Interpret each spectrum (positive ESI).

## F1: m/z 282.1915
mz=86.0920 int=1
mz=114.0898 int=1
mz=132.0983 int=3
mz=152.0559 int=1
mz=176.1267 int=6 = C8H18NO3+ (loss of C4H10O3)
mz=191.1130 int=1
mz=220.1530 int=37 = C10H22NO4+ (loss of C2H6O2)
mz=221.1572 int=6
mz=282.1911 int=100 = C12H28NO6+ (precursor)
Best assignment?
[M+H]+ of C12H27NO6; best candidate, uncertain: 2-[2-[bis[2-(2-hydroxyethoxy)ethyl]amino]ethoxy]ethanol, OCCOCCN(CCOCCO)CCOCCO. A better scan would help confirm this. Confidence 0.56. tR 0.4 min.
Ranked candidates for C12H27NO6 [M+H]+: 2-[2-[bis[2-(2-hydroxyethoxy)ethyl]amino]ethoxy]ethanol, OCCOCCN(CCOCCO)CCOCCO 56% | 1-[1-[bis[1-(1-hydroxyethoxy)ethyl]amino]ethoxy]ethanol, CC(O)OC(C)N(C(C)OC(C)O)C(C)OC(C)O 6% | other 38%

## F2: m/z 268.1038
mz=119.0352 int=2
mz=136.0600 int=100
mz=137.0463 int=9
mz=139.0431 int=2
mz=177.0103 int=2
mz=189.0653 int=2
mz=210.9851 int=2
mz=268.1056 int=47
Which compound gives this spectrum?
[M+H]+ of C10H13N5O4; a weak lead is Adenosine, Nc1ncnc2c1ncn2C1OC(CO)C(O)C1O or something close to it. A better scan would help confirm this. Confidence 0.65. tR 0.4 min.
Ranked candidates for C10H13N5O4 [M+H]+: Adenosine, Nc1ncnc2c1ncn2C1OC(CO)C(O)C1O 47% | 5-[(6-aminopurin-9-yl)methyl]oxolane-2,3,4-triol, Nc1ncnc2c1ncn2CC1OC(O)C(O)C1O 3% | other 50%

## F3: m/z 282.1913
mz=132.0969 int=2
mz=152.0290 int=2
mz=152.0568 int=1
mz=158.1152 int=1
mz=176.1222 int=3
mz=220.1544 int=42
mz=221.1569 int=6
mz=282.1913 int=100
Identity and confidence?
Formula candidates: C12H28NO6+, score 0.60. Top candidate: [M+H]+ of C12H27NO6. tR 0.4 min.

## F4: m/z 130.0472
mz=74.9730 int=3
mz=84.0053 int=3 = CH3NNaO2+ (loss of C2H6O)
mz=84.0401 int=63 = C2H7NNaO+ (loss of CH2O2)
mz=84.0769 int=9
mz=110.9733 int=2
mz=112.0812 int=2
mz=118.9993 int=2
mz=120.0613 int=2
mz=128.0192 int=3
mz=130.0478 int=100 = C3H9NNaO3+ (precursor)
What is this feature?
The ion is C3H9NNaO3+. A better scan would help confirm this. Confidence 0.94. tR 0.3 min.

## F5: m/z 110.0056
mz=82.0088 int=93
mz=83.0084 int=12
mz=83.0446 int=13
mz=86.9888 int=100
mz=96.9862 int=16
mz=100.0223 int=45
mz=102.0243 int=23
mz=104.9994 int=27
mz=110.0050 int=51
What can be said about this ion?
The ion is C5H4NS+. Another ion of the same compound would help confirm this. tR 0.2 min.

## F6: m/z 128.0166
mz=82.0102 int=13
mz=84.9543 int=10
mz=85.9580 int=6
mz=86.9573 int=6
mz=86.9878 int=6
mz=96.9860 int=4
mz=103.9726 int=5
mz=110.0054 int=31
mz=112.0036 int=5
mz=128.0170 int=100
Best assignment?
[M+H]+ of C5H5NOS; best candidate, uncertain: Pyrithione, On1ccccc1=S. tR 0.2 min.

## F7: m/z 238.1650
mz=114.0875 int=1
mz=132.0990 int=3
mz=147.0275 int=1
mz=148.0459 int=1
mz=176.1265 int=30 = C8H18NO3+ (loss of C2H6O2)
mz=177.1293 int=2
mz=192.0559 int=3
mz=193.0603 int=1
mz=220.1523 int=5 = C10H22NO4+ (loss of H2O)
mz=238.1643 int=100 = C10H24NO5+ (precursor)
What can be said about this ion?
[M+H]+ of C10H23NO5; best candidate, uncertain: 2-[bis[2-(2-hydroxyethoxy)ethyl]amino]ethanol, OCCOCCN(CCO)CCOCCO. Confidence 0.54. tR 0.3 min.
Ranked candidates for C10H23NO5 [M+H]+: 2-[bis[2-(2-hydroxyethoxy)ethyl]amino]ethanol, OCCOCCN(CCO)CCOCCO 54% | other 46%

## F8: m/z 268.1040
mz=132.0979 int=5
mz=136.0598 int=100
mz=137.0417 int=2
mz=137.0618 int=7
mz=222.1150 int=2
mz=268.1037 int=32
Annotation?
Likely formula C10H13N5O4 ([M+H]+, ion C10H14N5O4+). A better scan would help confirm this. Confidence 0.87. tR 0.4 min.
Ranked candidates for C10H13N5O4 [M+H]+: Adenosine, Nc1ncnc2c1ncn2C1OC(CO)C(O)C1O 18% | 2-(6-aminopurin-9-yl)-5-methoxyoxolane-3,4-diol, COC1OC(n2cnc3c(N)ncnc32)C(O)C1O 7% | 2-(hydroxymethyl)-5-(2-imino-1H-purin-9-yl)oxolane-3,4-diol, N=c1nc2c(c[nH]1)ncn2C1OC(CO)C(O)C1O 3% | other 72%

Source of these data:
Sample origin: Homo sapiens
Acquired on: maXis
Material: skin
Clinical group: healthy
Title: DrugMetabolism
